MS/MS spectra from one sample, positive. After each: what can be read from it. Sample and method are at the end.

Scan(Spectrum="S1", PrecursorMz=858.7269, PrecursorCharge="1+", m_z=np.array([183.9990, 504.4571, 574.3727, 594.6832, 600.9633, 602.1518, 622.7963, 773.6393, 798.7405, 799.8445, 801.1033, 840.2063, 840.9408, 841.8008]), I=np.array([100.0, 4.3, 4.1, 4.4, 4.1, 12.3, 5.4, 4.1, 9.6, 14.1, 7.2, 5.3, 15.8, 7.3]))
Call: Best ion formula, uncertain: C50H101NO7P+. This ion alone may not settle the call. RT 4637 s.

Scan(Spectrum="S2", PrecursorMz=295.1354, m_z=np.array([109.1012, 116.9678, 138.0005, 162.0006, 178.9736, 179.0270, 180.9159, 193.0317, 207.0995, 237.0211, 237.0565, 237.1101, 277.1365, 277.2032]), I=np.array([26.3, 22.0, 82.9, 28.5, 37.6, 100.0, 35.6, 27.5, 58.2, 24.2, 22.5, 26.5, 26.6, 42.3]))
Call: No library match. No confident formula. By mass alone: 109.1012 C8H13+. RT 4637 s.

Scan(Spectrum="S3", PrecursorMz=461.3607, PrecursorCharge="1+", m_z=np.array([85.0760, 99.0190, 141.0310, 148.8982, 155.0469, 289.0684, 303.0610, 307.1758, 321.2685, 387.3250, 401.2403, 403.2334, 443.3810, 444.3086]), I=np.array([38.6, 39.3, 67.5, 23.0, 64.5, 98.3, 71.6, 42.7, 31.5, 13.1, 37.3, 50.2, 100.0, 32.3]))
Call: Best ion formula, uncertain: C29H49O4+. This scan alone may not settle the call. Some main peaks are unassigned, so the spectrum may be mixed. RT 4640 s.

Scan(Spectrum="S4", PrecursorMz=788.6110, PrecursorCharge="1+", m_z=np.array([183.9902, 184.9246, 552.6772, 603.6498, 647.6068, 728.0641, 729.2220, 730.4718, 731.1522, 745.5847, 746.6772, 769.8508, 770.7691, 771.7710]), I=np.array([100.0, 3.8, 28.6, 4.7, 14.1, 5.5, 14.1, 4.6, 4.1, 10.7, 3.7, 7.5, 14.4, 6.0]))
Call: Best ion formula, uncertain: C44H87NO8P+. This scan alone may not settle the call. RT 4643 s.

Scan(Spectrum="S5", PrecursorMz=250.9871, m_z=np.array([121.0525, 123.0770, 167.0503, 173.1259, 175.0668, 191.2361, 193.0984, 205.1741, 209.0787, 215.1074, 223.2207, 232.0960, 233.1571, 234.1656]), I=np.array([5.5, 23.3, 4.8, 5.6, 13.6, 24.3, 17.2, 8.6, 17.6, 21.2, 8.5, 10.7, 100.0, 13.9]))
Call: Likely inorganic or metal-containing ion. This scan alone may not settle the call. Estimated probability 0.78. RT 4644 s.

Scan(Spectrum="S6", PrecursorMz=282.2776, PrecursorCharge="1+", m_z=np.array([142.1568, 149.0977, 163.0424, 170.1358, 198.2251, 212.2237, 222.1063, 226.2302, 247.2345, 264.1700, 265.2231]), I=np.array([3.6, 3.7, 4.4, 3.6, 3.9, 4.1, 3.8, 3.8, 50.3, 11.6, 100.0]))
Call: Best ion formula, uncertain: C18H36NO+. This scan alone may not settle the call. Some main peaks are unassigned, so the spectrum may be mixed. RT 4646 s.

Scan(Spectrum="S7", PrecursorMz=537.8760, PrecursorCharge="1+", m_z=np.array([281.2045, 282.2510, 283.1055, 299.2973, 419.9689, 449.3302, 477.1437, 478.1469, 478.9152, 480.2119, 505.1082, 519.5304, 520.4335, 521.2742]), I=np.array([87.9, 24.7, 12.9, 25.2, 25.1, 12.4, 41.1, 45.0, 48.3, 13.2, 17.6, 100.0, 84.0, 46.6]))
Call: Likely inorganic or metal-containing ion. This scan alone may not settle the call. Estimated probability 0.77. RT 4659 s.

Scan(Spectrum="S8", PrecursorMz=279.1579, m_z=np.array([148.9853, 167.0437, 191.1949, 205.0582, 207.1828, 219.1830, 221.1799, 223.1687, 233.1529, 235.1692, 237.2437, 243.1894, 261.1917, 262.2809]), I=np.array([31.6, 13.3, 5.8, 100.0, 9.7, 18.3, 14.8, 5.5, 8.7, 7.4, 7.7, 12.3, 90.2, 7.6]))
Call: Best ion formula, uncertain: C16H23O4+. Some main peaks are unassigned, so the spectrum may be mixed. RT 4664 s.

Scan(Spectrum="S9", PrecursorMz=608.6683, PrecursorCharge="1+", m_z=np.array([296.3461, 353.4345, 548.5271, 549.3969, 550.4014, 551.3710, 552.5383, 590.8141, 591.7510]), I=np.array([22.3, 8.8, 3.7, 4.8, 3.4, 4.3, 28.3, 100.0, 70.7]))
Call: Composition C41H86NO+; not identified further. This scan alone may not settle the call. RT 4667 s.

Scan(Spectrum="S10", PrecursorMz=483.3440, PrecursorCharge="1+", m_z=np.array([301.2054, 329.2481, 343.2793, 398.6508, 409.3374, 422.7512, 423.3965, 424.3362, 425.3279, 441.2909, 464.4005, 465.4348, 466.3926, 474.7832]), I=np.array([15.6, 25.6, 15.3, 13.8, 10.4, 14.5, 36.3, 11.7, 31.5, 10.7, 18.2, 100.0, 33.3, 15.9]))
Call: Best ion formula, uncertain: C29H48NaO4+. This ion alone may not settle the call. RT 4669 s.

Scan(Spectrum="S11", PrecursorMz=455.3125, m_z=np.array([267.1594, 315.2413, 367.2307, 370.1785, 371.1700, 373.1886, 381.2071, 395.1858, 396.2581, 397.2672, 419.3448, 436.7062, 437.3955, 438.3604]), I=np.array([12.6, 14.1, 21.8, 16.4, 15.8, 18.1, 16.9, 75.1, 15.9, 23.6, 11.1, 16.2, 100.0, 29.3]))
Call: Best ion formula, uncertain: C27H44NaO4+. This ion alone may not settle the call. RT 4672 s.

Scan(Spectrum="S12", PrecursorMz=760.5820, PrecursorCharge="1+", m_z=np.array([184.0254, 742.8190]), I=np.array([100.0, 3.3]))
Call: Best ion formula, uncertain: C42H83NO8P+. This scan alone may not settle the call. RT 4676 s.

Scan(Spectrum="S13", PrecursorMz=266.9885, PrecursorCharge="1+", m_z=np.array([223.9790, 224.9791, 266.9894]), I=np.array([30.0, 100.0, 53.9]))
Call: Likely inorganic or metal-containing ion. Estimated probability 0.80. RT 4677 s.

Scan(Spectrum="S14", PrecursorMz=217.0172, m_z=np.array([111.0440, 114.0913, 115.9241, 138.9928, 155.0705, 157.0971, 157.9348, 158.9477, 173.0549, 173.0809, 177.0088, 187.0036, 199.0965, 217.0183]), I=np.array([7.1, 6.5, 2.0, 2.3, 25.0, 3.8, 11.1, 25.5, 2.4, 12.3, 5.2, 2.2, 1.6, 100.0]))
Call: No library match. No confident formula. By mass alone: 111.0440 C6H7O2+. RT 4678 s.

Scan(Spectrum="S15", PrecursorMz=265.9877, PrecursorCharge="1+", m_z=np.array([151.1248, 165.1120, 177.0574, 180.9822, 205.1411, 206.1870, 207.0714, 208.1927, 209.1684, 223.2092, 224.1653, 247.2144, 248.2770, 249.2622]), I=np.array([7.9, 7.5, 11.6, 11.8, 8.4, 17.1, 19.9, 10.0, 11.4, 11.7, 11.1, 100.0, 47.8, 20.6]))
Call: Likely inorganic or metal-containing ion. This scan alone may not settle the call. Estimated probability 0.78. RT 4681 s.

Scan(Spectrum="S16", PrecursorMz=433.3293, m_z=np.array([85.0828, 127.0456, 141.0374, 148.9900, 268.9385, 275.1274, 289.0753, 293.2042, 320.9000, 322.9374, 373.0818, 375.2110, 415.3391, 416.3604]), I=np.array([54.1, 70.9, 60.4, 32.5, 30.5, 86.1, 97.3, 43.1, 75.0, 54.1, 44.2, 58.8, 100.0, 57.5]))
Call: Best ion formula, uncertain: C27H45O4+. This scan alone may not settle the call. Some main peaks are unassigned, so the spectrum may be mixed. RT 4686 s.

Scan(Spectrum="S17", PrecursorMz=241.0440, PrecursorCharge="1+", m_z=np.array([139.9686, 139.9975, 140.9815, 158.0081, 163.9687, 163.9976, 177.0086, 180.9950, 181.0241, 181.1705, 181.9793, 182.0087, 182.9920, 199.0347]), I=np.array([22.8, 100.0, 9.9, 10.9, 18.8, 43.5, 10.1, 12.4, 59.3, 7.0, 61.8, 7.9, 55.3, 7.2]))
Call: Likely inorganic or metal-containing ion. This scan alone may not settle the call. Estimated probability 0.78. RT 4689 s.

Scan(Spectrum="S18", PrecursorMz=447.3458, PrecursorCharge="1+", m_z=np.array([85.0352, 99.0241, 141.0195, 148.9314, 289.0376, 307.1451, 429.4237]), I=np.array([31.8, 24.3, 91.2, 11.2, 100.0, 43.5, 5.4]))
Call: Best ion formula, uncertain: C28H47O4+. This scan alone may not settle the call. Some main peaks are unassigned, so the spectrum may be mixed. RT 4691 s.

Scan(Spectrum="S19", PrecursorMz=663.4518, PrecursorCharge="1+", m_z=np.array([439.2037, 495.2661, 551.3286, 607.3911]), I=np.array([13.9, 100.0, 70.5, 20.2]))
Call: [M+H]+ of C42H63O4P; best candidate, uncertain: Tris(2,4-di-tert-butylphenyl)phosphate, CC(C)(C)c1ccc(OP(=O)(Oc2ccc(C(C)(C)C)cc2C(C)(C)C)Oc2ccc(C(C)(C)C)cc2C(C)(C)C)c(C(C)(C)C)c1. Estimated probability 0.54. RT 4692 s.
Candidates for C42H63O4P [M+H]+, with the chance of each: 54% Tris(2,4-di-tert-butylphenyl)phosphate, CC(C)(C)c1ccc(OP(=O)(Oc2ccc(C(C)(C)C)cc2C(C)(C)C)Oc2ccc(C(C)(C)C)cc2C(C)(C)C)c(C(C)(C)C)c1 | 4% tris(3,5-ditert-butylphenyl) phosphate, CC(C)(C)c1cc(OP(=O)(Oc2cc(C(C)(C)C)cc(C(C)(C)C)c2)Oc2cc(C(C)(C)C)cc(C(C)(C)C)c2)cc(C(C)(C)C)c1 | 42% none of these
Assigned peaks: 439.2037 C26H32O4P+ | 495.2661 C30H40O4P+ | 551.3286 C34H48O4P+ | 607.3911 C38H56O4P+

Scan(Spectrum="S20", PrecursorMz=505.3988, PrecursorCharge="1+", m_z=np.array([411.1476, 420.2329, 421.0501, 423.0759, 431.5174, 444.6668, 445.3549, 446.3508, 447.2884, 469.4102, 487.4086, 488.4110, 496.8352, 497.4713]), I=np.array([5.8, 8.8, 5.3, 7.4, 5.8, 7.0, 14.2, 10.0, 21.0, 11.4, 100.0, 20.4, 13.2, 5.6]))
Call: Best ion formula, uncertain: C30H53N2O4+. This scan alone may not settle the call. Some main peaks are unassigned, so the spectrum may be mixed. RT 4695 s.

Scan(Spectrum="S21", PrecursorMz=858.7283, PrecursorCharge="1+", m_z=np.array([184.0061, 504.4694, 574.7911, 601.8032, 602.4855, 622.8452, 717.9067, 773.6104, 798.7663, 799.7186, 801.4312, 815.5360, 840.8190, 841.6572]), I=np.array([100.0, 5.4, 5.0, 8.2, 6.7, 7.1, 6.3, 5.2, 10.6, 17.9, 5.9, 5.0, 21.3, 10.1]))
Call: Best ion formula, uncertain: C50H101NO7P+. This ion alone may not settle the call. RT 4698 s.

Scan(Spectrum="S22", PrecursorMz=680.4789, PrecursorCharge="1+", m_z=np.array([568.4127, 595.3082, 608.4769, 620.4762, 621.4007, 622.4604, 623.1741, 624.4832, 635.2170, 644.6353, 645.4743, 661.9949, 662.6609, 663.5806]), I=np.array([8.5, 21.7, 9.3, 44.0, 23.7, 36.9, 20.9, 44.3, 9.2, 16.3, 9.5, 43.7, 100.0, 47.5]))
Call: Best ion formula, uncertain: C42H67NO4P+. This ion alone may not settle the call. RT 4703 s.

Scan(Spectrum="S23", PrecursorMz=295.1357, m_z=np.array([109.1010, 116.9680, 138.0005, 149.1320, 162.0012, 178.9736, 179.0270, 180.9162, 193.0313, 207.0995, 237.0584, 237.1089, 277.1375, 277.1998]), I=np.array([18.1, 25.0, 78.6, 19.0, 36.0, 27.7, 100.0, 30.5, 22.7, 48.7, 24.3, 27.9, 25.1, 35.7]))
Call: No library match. No confident formula. By mass alone: 149.1320 C11H17+, 109.1010 C8H13+. RT 4704 s.

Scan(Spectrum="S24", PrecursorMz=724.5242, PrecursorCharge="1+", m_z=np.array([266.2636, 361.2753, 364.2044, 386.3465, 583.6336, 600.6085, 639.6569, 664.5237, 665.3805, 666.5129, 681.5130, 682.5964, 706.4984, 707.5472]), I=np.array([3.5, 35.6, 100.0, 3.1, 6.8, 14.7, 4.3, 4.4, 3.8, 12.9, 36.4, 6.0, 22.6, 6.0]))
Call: Best ion formula, uncertain: C41H75NO7P+. Class: Glycerophospholipids. Estimated probability 0.74. RT 4706 s.
Assigned peaks: 361.2753 C23H37O3+

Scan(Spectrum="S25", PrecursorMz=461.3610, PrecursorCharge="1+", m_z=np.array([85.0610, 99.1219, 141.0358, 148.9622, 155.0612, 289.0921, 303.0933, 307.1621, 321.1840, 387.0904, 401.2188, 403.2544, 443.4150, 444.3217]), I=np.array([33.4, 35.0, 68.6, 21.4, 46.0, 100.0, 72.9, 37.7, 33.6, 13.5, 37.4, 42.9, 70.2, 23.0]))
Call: Best ion formula, uncertain: C29H49O4+. This scan alone may not settle the call. Some main peaks are unassigned, so the spectrum may be mixed. RT 4709 s.

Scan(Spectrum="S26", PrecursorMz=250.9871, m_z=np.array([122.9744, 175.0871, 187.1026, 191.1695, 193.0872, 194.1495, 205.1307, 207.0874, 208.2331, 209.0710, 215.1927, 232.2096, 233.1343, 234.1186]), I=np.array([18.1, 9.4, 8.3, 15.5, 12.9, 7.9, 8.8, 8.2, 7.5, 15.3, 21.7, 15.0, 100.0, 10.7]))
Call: Likely inorganic or metal-containing ion. This scan alone may not settle the call. Estimated probability 0.78. RT 4713 s.

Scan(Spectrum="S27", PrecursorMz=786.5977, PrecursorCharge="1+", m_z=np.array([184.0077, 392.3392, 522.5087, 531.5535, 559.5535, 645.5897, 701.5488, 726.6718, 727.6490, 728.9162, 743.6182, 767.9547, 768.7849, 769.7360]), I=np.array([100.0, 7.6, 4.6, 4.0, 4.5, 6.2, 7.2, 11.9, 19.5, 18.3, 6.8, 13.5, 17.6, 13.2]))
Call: Best ion formula, uncertain: C44H85NO8P+. Class: Glycerophospholipids. Estimated probability 0.74. RT 4714 s.
Assigned peaks: 392.3392 C21H46NO5+ | 701.5488 C40H78O7P+

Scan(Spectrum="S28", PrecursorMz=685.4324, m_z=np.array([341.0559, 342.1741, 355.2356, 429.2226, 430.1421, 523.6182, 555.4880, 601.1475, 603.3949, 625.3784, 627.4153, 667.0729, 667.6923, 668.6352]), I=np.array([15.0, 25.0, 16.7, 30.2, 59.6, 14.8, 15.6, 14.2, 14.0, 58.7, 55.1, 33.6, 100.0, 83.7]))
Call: Composition C42H63NaO4P+; not identified further. This ion alone may not settle the call. RT 4715 s.

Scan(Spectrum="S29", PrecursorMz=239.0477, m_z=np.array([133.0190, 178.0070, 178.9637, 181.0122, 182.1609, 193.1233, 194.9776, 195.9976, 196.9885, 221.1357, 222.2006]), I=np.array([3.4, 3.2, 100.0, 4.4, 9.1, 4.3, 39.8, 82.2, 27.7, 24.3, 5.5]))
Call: Likely inorganic or metal-containing ion. This scan alone may not settle the call. Estimated probability 0.78. RT 4720 s.

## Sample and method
Source: Homo sapiens
Mass spectrometer: LTQ Orbitrap Velos
Run details: time: 0 hours; material: Calu-3 2B4 cells; method: lipidomics, positive mode; treatment: MERS-CoV delta16 mutant infection
Project: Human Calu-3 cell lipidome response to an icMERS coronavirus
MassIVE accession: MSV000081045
